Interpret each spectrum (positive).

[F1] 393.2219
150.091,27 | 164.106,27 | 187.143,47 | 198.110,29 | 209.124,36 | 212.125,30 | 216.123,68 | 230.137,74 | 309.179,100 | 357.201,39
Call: Ion C17H33N2O8+, likely [M+H]+ of C17H32N2O8; structure open. This scan alone may not settle the call. RT = 0.9 min.
Fragment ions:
150.091: C9H12NO+
216.123: C10H18NO4+
357.201: C17H29N2O6+ loss of 2 H2O

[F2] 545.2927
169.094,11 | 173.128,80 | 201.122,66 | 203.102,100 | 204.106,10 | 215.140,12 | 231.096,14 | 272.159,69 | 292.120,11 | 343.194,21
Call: Ion C23H41N6O9+, likely [M+H]+ of C23H40N6O9; structure open. Class: Polypeptides. RT = 0.8 min.
Structure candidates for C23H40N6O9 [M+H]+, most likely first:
0.46 CC(NC(=O)C(NC(=O)C(N)C(C)O)C(C)C)C(=O)NC(C)C(=O)N1CCCC1C(=O)NC(CO)C(=O)O
0.54 other
Fragment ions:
215.140: C10H19N2O3+
231.096: C4H15N4O7+
272.159: C7H22N5O6+

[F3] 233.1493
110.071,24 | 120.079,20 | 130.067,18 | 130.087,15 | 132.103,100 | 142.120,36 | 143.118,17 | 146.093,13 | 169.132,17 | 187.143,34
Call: Composition C10H21N2O4+; not identified further. This scan alone may not settle the call. RT = 0.6 min.
Structure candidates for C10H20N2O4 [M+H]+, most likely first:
0.09 2-[(3-amino-2-hydroxybutanoyl)amino]-4-methylpentanoic acid, CC(C)CC(NC(=O)C(O)C(C)N)C(=O)O
0.06 Threonylleucine, CC(C)CC(NC(=O)C(N)C(C)O)C(=O)O
0.85 other
Fragment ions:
130.067: C9H8N+
130.087: C6H12NO2+
132.103: C6H14NO2+
143.118: C7H15N2O+ loss of C3H6O3
187.143: C9H19N2O2+ loss of CH2O2

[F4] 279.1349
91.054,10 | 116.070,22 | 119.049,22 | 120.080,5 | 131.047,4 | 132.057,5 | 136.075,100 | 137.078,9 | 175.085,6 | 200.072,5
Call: Likely tyrosyl-proline, NC(Cc1ccc(O)cc1)C(=O)N1CCCC1C(=O)O or a close isomer (C14H18N2O4, [M+H]+). Class: Carboxylic acids and derivatives. RT = 0.8 min.
Structure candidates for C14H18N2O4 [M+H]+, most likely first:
0.90 tyrosyl-proline, NC(Cc1ccc(O)cc1)C(=O)N1CCCC1C(=O)O
0.10 other
Fragment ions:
91.054: C7H7+
116.070: C5H10NO2+
119.049: C8H7O+
136.075: C8H10NO+
200.072: C12H10NO2+ loss of C2H9NO2

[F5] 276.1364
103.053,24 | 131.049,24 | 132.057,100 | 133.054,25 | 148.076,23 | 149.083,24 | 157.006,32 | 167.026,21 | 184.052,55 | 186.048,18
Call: Likely calcium adduct ion: CaC10H24N2O4+. RT = 0.9 min

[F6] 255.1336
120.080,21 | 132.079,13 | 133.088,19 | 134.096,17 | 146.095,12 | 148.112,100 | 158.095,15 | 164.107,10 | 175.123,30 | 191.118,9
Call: Ion C12H19N2O4+, likely [M+H]+ of C12H18N2O4; structure open. RT = 0.8 min.
Structure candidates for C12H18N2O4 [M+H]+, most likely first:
0.30 pyrraline, NC(CCCCn1c(C=O)ccc1CO)C(=O)O
0.70 other
Fragment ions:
120.080: C8H10N+
133.088: C6H13O3+
134.096: C9H12N+
148.112: C10H14N+
164.107: C10H14NO+ loss of C2H5NO3
175.123: C11H15N2+ loss of CH4O4
191.118: C11H15N2O+ loss of CH2O2 + H2O

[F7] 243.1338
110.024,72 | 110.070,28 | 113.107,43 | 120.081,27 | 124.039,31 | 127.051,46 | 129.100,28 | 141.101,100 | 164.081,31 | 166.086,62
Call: Ion formula probably C11H19N2O4+. This scan alone may not settle the call. RT = 0.6 min.
Fragment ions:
110.024: C5H4NO2+
113.107: C6H13N2+
120.081: C8H10N+
124.039: C6H6NO2+
127.051: C5H7N2O2+
141.101: C7H13N2O+
166.086: C9H12NO2+ loss of C2H7NO2

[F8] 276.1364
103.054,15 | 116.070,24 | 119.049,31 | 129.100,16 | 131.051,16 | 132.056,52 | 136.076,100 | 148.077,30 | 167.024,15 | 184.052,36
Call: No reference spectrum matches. Ranked ion formulas (unconfirmed): C14H18N3O3+, score 0.67; C12H23NO4P+, score 0.10. The first would be C14H17N3O3 as [M+H]+. If C14H18N3O3+: main product ions: 148.077 C9H10NO+, 136.076 C8H10NO+, 132.056 C7H6N3+, 119.049 C8H7O+, 116.070 C5H10NO2+, 103.054 C8H7+. RT = 0.8 min

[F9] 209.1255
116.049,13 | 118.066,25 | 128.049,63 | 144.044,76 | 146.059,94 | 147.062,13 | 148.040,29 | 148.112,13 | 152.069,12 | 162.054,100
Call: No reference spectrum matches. No confident formula. RT = 0.9 min

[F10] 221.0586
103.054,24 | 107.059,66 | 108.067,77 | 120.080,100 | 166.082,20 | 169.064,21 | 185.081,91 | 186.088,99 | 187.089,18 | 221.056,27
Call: Ion formula probably C10H10ClN4+. RT = 0.8 min.
Structure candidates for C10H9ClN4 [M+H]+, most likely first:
0.11 4-N-(6-chloropyridazin-3-yl)benzene-1,4-diamine, Nc1ccc(Nc2ccc(Cl)nn2)cc1
0.05 Nc1ccc(Nc2nccc(Cl)n2)cc1 (in silico)
0.84 other
Fragment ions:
103.054: C8H7+
107.059: C6H7N2+
120.080: C8H10N+
185.081: C10H9N4+ loss of HCl

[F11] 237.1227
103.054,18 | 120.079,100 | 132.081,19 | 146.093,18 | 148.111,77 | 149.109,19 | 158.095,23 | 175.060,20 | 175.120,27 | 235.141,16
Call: Ion C12H17N2O3+, likely [M+H]+ of C12H16N2O3; structure open. This scan alone may not settle the call. RT = 0.9 min.
Fragment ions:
103.054: C8H7+
132.081: C9H10N+
148.111: C10H14N+ loss of C2H3NO3
149.109: C9H13N2+ loss of C3H4O3

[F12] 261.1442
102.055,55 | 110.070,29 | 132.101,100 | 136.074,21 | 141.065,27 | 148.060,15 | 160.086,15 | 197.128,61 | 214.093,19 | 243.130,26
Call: Ion formula probably C11H21N2O5+. This scan alone may not settle the call. RT = 0.8 min.
Fragment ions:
102.055: C4H8NO2+
132.101: C6H14NO2+
148.060: C5H10NO4+
197.128: C10H17N2O2+ loss of CH2O2 + H2O

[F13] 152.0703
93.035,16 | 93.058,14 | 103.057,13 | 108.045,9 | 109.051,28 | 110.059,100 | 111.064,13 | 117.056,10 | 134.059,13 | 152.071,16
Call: Ion C8H10NO2+, likely [M+H]+ of C8H9NO2; structure open. This scan alone may not settle the call. RT = 0.7 min.
Fragment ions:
93.035: C6H5O+ loss of C2H5NO
108.045: C6H6NO+ loss of C2H4O
110.059: C6H8NO+ loss of C2H2O
152.071: C8H10NO2+ precursor

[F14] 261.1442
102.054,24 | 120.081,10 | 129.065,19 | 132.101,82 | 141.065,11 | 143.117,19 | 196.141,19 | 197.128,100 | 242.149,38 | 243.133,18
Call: Ion formula probably C11H21N2O5+. This scan alone may not settle the call. RT = 0.7 min.
Fragment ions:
102.054: C4H8NO2+
120.081: C8H10N+
129.065: C5H9N2O2+
141.065: C6H9N2O2+
197.128: C10H17N2O2+ loss of CH2O2 + H2O
243.133: C11H19N2O4+ loss of H2O

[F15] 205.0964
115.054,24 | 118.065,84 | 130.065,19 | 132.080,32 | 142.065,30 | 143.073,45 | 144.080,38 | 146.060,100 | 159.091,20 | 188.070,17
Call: Likely Tryptophan, NC(Cc1c[nH]c2ccccc12)C(=O)O (C11H12N2O2, [M+H]+). Class: Indoles and derivatives. RT = 0.9 min.
Structure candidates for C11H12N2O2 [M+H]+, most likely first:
0.72 Tryptophan, NC(Cc1c[nH]c2ccccc12)C(=O)O
0.28 other
Fragment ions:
115.054: C9H7+ loss of C2H6N2O2
118.065: C8H8N+ from *c1c[nH]c2ccccc12
130.065: C9H8N+ indolylmethyl (quinolinium)
132.080: C9H10N+ from *Cc1c[nH]c2ccccc12
142.065: C10H8N+ loss of CH5NO2
144.080: C10H10N+ loss of CH3NO2
146.060: C9H8NO+ loss of C2H5NO
159.091: C10H11N2+ tryptophan immonium

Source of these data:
Listed for the study as a whole: Homo sapiens, Rattus norvegicus
MS platform: maXis
Preparation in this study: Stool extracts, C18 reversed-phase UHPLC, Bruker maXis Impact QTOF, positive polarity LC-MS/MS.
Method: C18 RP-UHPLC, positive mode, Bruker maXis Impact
Material: stool
Project: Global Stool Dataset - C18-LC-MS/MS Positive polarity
